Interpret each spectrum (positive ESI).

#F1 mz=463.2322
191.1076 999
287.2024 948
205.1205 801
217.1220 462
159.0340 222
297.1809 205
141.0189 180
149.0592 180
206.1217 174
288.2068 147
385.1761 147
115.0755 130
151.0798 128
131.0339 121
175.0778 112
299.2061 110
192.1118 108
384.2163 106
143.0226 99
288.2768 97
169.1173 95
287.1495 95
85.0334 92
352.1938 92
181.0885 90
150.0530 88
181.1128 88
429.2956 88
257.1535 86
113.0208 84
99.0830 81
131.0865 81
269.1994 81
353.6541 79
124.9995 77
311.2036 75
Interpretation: The ion is C25H35O8+. This scan alone may not settle the call. It comes off at 6.9 min.

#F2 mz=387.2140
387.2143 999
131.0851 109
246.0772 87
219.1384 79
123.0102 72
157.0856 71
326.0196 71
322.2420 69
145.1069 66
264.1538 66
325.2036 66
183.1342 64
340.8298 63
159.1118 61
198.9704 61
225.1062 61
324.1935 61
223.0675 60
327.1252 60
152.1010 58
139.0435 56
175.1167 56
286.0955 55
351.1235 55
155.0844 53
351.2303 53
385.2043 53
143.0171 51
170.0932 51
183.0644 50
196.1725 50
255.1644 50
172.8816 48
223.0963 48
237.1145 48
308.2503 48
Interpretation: Ion formula probably C21H32NaO5+. Another ion of the same compound would help confirm this. It comes off at 7.0 min.

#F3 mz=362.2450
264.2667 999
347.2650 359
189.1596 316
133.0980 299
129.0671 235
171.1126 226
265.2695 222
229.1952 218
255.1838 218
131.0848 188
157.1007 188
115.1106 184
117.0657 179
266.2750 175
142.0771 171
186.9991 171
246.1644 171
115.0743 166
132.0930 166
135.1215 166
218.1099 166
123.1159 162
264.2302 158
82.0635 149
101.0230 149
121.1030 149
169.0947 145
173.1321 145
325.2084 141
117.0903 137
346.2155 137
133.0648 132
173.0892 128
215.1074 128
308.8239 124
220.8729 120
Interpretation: Ion formula probably C18H37NO4P+. This scan alone may not settle the call. It comes off at 6.9 min.

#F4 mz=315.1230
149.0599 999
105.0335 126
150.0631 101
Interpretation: Likely Diethylene glycol dibenzoate, O=C(OCCOCCOC(=O)c1ccccc1)c1ccccc1 (C18H18O5, [M+H]+). It comes off at 7.1 min.
Chance of each structure for C18H18O5 [M+H]+: 0.84 Diethylene glycol dibenzoate, O=C(OCCOCCOC(=O)c1ccccc1)c1ccccc1; 0.16 none of these
Peak assignments: 149.0599: C9H9O2+ (piece *CCOC(=O)c1ccccc1); 105.0335: C7H5O+ benzoyl

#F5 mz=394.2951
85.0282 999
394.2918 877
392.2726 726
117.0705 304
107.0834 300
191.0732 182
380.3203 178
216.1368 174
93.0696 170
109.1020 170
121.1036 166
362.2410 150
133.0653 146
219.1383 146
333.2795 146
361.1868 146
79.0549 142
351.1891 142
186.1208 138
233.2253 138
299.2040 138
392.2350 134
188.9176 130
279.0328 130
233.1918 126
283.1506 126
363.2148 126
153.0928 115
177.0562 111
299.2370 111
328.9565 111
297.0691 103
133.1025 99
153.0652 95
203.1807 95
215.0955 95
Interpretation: Low-mass fragments fit 93.0696 C7H9+, 85.0282 C4H5O2+. No formula scored well. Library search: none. It comes off at 6.9 min.

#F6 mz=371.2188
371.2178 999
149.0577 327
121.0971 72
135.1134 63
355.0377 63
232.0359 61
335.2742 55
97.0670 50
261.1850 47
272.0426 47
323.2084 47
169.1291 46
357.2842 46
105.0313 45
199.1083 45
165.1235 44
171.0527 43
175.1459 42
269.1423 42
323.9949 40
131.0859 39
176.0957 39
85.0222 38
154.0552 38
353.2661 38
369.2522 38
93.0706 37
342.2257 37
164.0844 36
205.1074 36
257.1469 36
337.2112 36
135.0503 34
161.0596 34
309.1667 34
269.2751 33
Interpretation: Ion formula probably C21H32NaO4+. It comes off at 7.1 min.

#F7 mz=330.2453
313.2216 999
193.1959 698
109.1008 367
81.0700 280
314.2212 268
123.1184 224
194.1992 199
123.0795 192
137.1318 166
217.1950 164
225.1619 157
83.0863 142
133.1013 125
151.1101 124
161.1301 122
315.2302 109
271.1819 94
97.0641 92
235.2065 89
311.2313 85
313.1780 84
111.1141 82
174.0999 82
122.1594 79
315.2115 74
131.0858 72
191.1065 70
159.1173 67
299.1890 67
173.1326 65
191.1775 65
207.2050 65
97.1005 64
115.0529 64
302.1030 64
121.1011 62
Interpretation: Ion formula probably C18H36NO2S+. This scan alone may not settle the call. It comes off at 6.9 min.

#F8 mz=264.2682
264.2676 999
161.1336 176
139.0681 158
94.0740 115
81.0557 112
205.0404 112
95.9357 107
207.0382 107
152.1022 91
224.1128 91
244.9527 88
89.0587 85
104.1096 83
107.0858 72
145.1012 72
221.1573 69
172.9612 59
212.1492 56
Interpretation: Ion formula probably C18H34N+. This scan alone may not settle the call. It comes off at 6.9 min.

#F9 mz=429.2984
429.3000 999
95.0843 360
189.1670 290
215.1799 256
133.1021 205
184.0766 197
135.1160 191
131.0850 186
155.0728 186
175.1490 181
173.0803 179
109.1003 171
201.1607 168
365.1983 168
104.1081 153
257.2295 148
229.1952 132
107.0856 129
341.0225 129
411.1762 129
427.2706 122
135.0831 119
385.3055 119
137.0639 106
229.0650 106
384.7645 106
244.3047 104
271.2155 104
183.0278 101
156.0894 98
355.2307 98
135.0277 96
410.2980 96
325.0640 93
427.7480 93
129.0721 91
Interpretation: Low-mass fragments fit 131.0850 C10H11+, 107.0856 C8H11+. No formula scored well. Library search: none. It comes off at 7.0 min.

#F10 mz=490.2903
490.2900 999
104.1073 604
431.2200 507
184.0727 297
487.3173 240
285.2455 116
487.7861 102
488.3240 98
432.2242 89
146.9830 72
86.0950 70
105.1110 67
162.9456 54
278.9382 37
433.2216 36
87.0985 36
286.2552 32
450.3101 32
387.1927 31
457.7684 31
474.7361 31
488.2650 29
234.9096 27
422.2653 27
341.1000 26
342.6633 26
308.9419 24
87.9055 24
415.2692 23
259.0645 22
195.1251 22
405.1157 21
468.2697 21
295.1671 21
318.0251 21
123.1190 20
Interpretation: Tentatively the lipid LPC 14:0 (C22H46NO7P, [M+Na]+). It comes off at 7.0 min.

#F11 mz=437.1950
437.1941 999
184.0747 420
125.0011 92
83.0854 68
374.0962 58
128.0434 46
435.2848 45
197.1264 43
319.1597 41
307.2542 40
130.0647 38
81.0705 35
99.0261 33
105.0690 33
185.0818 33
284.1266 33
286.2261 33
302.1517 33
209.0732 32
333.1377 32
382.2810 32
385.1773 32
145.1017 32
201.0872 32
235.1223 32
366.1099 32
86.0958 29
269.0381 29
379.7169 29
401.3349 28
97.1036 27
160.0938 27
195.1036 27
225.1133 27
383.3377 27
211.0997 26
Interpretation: Low-mass fragments fit 130.0647 C9H8N+, 86.0958 C5H12N+, 83.0854 C6H11+. No formula scored well. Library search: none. It comes off at 6.9 min.

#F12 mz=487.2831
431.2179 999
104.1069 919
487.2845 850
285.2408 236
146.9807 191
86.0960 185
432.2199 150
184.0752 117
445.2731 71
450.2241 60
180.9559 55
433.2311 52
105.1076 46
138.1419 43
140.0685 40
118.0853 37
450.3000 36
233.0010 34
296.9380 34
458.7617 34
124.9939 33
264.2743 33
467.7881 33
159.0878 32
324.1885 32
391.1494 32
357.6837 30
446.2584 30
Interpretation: Low-mass fragments fit 104.1069 C5H14NO+, 86.0960 C5H12N+. Possible markers: 104.1069 (choline). No formula scored well. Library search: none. It comes off at 7.0 min.

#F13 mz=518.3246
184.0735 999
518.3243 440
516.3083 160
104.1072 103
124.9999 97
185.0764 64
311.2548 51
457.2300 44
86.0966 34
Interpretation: Likely formula C26H48NO7P ([M+H]+, ion C26H49NO7P+). Class: Glycerophospholipids. It comes off at 7.1 min.
Peak assignments: 518.3243: C26H49NO7P+ precursor; 184.0735: C5H15NO4P+; 124.9999: C2H6O4P+; 104.1072: C5H14NO+

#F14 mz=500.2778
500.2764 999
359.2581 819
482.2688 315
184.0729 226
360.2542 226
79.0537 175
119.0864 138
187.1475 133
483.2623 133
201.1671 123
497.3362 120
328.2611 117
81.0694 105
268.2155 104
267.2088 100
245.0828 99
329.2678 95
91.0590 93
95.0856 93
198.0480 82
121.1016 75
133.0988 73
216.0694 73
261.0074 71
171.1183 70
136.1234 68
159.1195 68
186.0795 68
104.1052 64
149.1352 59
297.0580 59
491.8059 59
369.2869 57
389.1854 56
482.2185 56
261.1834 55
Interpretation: Ion formula probably C25H43NO7P+. Class: Glycerophospholipids. It comes off at 7.1 min.
Peak assignments: 500.2764: C25H43NO7P+ precursor; 360.2542: C22H34NO3+; 359.2581: C23H35O3+; 329.2678: C19H37O4+; 267.2088: C13H32O3P+; 245.0828: C17H11NO+•; 187.1475: C14H19+; 184.0729: C5H15NO4P+; 121.1016: C9H13+; 119.0864: C9H11+; 95.0856: C7H11+; 81.0694: C6H9+; 79.0537: C6H7+

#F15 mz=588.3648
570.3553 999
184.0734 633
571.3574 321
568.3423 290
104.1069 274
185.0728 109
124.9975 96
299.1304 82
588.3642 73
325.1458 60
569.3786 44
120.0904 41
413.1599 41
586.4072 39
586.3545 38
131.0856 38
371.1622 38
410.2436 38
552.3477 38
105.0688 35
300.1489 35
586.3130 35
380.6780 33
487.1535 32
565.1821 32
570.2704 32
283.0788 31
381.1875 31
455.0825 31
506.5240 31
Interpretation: Likely formula C30H54NO8P ([M+H]+, ion C30H55NO8P+). Class: Glycerophospholipids. It comes off at 6.9 min.
Peak assignments: 588.3642: C30H55NO8P+ precursor; 570.3553: C30H53NO7P+ loss of H2O; 184.0734: C5H15NO4P+; 104.1069: C5H14NO+

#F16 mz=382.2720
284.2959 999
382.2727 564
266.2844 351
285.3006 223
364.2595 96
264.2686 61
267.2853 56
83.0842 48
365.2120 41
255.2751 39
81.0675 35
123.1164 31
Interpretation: The ion is C18H41NO5P+. It comes off at 7.1 min.

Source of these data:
Source: Homo sapiens
Instrument: maXis 4G
Study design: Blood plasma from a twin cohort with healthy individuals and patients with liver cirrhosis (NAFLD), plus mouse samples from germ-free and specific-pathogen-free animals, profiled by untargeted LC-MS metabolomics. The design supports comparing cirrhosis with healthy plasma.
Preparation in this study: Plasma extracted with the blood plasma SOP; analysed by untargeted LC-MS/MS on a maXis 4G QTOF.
Clinical group: healthy
Material: blood plasma
Data set: Nobel twin study blood plasma
Keywords: blood, serum, twins, NAFLD, Cirrhosis
Accession: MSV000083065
